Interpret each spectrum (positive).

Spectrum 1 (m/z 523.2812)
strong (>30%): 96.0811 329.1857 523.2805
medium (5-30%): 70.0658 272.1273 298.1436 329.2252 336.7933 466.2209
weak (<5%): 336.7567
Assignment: Formula candidates: C30H39N2O6+ (81% of fragment height). Low-mass fragments fit 96.0811 C6H10N+, 70.0658 C4H8N+. Often a marker: 70.0658 (proline immonium); isomers are possible. RT = 4.5 min

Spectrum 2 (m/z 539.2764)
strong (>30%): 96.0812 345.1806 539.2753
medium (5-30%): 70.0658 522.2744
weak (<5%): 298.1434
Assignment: Formula candidates: C30H39N2O7+ (95% of fragment height). Low-mass fragments fit 96.0812 C6H10N+, 70.0658 C4H8N+. Often a marker: 70.0658 (proline immonium); isomers are possible. RT = 4.6 min

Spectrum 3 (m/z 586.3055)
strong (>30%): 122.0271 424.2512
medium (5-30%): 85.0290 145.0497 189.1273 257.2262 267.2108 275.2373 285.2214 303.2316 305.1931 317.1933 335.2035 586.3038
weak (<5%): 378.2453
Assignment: Best ion formula, uncertain: C25H48NO14+. A better scan would help confirm this. RT = 4.6 min

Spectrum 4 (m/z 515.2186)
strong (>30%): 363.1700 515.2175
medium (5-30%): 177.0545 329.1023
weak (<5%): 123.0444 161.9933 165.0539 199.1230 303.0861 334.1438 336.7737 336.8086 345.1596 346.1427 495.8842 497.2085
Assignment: Formula candidates: C30H31N2O6+ (77% of fragment height). If right, neutral C30H30N2O6, [M+H]+. Low-mass fragments fit 123.0444 C7H7O2+. RT = 4.6 min

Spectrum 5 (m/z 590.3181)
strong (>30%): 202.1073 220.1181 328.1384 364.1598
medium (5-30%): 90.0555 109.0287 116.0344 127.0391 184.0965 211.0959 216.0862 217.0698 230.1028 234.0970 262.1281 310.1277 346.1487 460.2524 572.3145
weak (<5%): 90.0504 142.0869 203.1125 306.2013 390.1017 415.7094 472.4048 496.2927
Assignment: Formula candidates: C28H48NO12+ (90% of fragment height). Low-mass fragments fit 127.0391 C6H7O3+, 116.0344 C4H6NO3+, 109.0287 C6H5O2+, 90.0555 C3H8NO2+. RT = 4.7 min

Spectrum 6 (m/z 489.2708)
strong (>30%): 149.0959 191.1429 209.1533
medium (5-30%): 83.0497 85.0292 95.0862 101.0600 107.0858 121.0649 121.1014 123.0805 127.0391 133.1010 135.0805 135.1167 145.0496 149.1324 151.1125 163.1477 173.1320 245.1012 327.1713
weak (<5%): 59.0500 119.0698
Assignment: Best ion formula, uncertain: C24H41O10+. A better scan would help confirm this. RT = 4.9 min

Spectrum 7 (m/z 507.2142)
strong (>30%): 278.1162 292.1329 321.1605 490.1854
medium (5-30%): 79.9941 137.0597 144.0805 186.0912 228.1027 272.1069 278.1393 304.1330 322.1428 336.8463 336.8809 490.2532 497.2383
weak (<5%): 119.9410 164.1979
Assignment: Formula candidates: C23H36N2NaO7S+ (77% of fragment height); C25H32FN2O8+ (77% of fragment height). Low-mass fragments fit 144.0805 C10H10N+. RT = 4.9 min

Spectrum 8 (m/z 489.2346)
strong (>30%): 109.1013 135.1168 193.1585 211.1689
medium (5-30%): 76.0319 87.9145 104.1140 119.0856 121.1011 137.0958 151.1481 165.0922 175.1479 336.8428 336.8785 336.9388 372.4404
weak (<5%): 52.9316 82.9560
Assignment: Formula candidates: C23H37O11+ (66% of fragment height). Low-mass fragments fit 151.1481 C11H19+, 135.1168 C10H15+, 121.1011 C9H13+, 119.0856 C9H11+, 109.1013 C8H13+. RT = 5.0 min

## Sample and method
Organism: Areca catechu
Instrument: Orbitrap Fusion
Setting: botanical garden, adult live plants
Material: stem
Project: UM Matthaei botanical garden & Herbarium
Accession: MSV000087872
